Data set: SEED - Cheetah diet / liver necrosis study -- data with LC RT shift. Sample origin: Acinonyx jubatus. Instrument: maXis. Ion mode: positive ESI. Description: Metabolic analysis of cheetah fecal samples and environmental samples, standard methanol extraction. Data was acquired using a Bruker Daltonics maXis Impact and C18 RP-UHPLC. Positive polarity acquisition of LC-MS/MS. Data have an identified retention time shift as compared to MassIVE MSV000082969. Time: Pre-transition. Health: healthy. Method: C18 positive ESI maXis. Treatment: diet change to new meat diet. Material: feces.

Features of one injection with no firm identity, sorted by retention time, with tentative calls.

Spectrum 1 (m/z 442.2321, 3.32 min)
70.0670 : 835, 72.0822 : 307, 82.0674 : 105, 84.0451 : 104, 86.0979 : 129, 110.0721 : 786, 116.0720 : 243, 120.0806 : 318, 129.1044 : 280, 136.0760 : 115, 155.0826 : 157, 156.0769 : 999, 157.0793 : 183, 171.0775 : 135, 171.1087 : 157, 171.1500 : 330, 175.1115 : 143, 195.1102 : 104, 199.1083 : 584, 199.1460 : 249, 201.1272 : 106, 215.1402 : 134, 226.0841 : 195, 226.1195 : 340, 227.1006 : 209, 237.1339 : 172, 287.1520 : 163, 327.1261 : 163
Fragments with one fitting formula: 171.1500 C9H19N2O+, 156.0769 C6H10N3O2+, 136.0760 C8H10NO+, 120.0806 C8H10N+, 84.0451 C4H6NO+.

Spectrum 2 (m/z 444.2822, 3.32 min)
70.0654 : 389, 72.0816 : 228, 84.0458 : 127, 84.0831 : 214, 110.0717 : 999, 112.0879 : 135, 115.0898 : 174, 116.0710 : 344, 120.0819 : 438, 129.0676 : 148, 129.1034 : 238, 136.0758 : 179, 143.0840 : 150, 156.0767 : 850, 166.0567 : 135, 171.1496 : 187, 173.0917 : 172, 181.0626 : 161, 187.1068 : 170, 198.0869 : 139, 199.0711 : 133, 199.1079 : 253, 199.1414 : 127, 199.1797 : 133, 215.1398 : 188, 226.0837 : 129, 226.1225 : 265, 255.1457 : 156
Tentative composition C20H38N5O6+. Another ion of the same compound would help confirm this. Confidence 0.85.
Annotated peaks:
  255.1457 C11H19N4O3+
  226.1225 C15H16NO+
  226.0837 C9H12N3O4+
  215.1398 C10H19N2O3+
  199.1079 C9H15N2O3+
  199.0711 C8H11N2O4+
  171.1496 C9H19N2O+
  156.0767 C6H10N3O2+
  136.0758 C8H10NO+
  129.1034 C6H13N2O+
  120.0819 C8H10N+
  116.0710 C5H10NO2+
  112.0879 C5H10N3+
  110.0717 C5H8N3+
  72.0816 C4H10N+
  70.0654 C4H8N+

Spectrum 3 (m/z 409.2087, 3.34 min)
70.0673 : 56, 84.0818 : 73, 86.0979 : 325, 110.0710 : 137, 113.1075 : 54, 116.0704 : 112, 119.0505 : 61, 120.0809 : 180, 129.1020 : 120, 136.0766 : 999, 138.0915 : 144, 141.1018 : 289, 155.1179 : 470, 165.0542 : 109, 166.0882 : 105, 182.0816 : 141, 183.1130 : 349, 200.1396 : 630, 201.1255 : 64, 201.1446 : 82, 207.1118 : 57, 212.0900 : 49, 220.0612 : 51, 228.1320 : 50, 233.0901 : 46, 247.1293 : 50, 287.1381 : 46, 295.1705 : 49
Tentatively Asn-Leu-Tyr, CC(C)CC(NC(=O)C(N)CC(N)=O)C(=O)NC(Cc1ccc(O)cc1)C(=O)O or a related isomer (C19H28N4O6, [M+H]+). Likely class: Polypeptides. Confidence 0.52.
Annotated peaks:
  247.1293 C10H19N2O5+
  220.0612 C11H10NO4+
  200.1396 C9H18N3O2+
  183.1130 C9H15N2O2+
  182.0816 C9H12NO3+
  165.0542 C7H7N3O2+•
  155.1179 C8H15N2O+
  141.1018 C7H13N2O+
  138.0915 C8H12NO+
  136.0766 C8H10NO+
  129.1020 C6H13N2O+
  120.0809 C8H10N+
  119.0505 C8H7O+
  116.0704 C5H10NO2+
  113.1075 C6H13N2+
  110.0710 C5H8N3+
  84.0818 C5H10N+
Possible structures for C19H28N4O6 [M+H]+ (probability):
  42% Asn-Leu-Tyr, CC(C)CC(NC(=O)C(N)CC(N)=O)C(=O)NC(Cc1ccc(O)cc1)C(=O)O
  10% Asn-Ile-Tyr, CCC(C)C(NC(=O)C(N)CC(N)=O)C(=O)NC(Cc1ccc(O)cc1)C(=O)O
  48% something else

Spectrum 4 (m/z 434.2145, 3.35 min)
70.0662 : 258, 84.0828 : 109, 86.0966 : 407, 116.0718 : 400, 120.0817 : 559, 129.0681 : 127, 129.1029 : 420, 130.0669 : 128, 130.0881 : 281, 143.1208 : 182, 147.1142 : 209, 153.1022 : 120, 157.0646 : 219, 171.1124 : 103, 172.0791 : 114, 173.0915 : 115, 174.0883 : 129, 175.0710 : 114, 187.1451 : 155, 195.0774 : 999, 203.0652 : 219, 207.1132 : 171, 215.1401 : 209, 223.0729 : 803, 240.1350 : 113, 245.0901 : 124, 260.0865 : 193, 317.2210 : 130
Fragments with one fitting formula: 129.1029 C6H13N2O+, 120.0817 C8H10N+, 86.0966 C5H12N+.

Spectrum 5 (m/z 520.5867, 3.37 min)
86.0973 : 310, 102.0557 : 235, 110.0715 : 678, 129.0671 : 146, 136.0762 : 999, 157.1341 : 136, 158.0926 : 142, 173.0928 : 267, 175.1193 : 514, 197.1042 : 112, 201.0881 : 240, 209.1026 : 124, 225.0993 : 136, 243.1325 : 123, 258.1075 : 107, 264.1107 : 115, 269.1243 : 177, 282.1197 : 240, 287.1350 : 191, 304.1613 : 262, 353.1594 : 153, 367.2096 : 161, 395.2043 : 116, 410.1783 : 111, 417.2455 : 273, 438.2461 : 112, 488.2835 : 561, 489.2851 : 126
Fragments with one fitting formula: 173.0928 C7H13N2O3+, 158.0926 C6H12N3O2+, 157.1341 C8H17N2O+, 136.0762 C8H10NO+, 110.0715 C5H8N3+, 102.0557 C4H8NO2+, 86.0973 C5H12N+.

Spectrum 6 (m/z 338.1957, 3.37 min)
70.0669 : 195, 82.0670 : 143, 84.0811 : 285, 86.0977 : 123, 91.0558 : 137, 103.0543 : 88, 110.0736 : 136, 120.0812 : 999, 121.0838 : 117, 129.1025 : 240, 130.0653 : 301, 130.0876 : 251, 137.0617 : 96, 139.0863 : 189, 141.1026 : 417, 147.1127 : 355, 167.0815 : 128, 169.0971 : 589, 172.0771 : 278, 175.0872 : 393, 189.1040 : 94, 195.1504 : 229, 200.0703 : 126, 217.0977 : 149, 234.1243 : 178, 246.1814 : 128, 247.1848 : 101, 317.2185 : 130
Fragments with one fitting formula: 147.1127 C6H15N2O2+, 141.1026 C7H13N2O+, 130.0653 C9H8N+, 120.0812 C8H10N+, 103.0543 C8H7+, 84.0811 C5H10N+.

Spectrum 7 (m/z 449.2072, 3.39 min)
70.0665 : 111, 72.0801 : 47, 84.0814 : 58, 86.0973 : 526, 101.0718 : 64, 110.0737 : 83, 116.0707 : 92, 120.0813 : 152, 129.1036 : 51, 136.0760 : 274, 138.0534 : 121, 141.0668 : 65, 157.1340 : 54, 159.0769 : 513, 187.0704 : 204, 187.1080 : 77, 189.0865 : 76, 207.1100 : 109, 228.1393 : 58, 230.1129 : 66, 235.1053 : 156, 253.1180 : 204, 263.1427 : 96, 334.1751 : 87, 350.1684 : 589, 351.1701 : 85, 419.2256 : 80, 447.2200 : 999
C18H33N4O7S+; most likely C18H32N4O7S as [M+H]+. No structure assigned. This scan alone may not settle the call. Confidence 0.87.
Annotated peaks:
  263.1427 C11H23N2O3S+
  253.1180 C12H17N2O4+
  235.1053 C7H15N4O5+
  228.1393 C15H18NO+
  207.1100 C6H15N4O4+
  187.1080 C8H15N2O3+
  159.0769 C6H11N2O3+
  157.1340 C8H17N2O+
  141.0668 C6H9N2O2+
  136.0760 C8H10NO+
  129.1036 C6H13N2O+
  120.0813 C8H10N+
  116.0707 C5H10NO2+
  101.0718 C4H9N2O+
  86.0973 C5H12N+
  84.0814 C5H10N+
  72.0801 C4H10N+

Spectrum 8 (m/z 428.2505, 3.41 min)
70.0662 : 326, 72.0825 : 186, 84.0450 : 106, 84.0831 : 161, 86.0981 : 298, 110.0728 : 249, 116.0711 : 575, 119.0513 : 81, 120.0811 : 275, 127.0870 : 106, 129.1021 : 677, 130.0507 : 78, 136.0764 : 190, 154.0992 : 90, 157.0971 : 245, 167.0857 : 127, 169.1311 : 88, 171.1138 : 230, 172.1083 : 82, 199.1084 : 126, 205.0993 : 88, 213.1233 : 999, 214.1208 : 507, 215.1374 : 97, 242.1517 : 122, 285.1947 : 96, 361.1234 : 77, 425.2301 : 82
Tentative composition C19H34N5O6+. Confidence 0.56.
Annotated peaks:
  213.1233 C10H17N2O3+
  199.1084 C9H15N2O3+
  172.1083 C7H14N3O2+
  171.1138 C8H15N2O2+
  167.0857 C13H11+
  157.0971 C7H13N2O2+
  136.0764 C8H10NO+
  130.0507 C5H8NO3+
  129.1021 C6H13N2O+
  127.0870 C6H11N2O+
  120.0811 C8H10N+
  116.0711 C5H10NO2+
  84.0450 C4H6NO+
  70.0662 C4H8N+
Possible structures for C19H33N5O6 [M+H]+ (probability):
  23% NCCCCC(N)C(=O)NC(CO)C(=O)N1CCCC1C(=O)N1CCCC1C(=O)O
  10% CC(C)C(NC(=O)CN)C(=O)NCC(=O)NC(C(=O)N1CCCC1C(=O)O)C(C)C
  67% something else
